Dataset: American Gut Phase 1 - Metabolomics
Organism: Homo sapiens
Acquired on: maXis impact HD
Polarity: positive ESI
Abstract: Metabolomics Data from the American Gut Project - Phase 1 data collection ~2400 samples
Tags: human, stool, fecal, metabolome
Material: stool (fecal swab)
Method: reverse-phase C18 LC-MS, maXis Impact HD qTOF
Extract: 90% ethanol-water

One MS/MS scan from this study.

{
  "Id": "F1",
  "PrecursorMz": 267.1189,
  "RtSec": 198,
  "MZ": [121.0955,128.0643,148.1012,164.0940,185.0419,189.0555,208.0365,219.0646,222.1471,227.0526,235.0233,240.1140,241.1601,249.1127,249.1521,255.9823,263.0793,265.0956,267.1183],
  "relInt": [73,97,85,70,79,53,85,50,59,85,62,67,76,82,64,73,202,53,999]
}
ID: Best ion formula, uncertain: C12H20NaO5+. This ion alone may not settle the call.
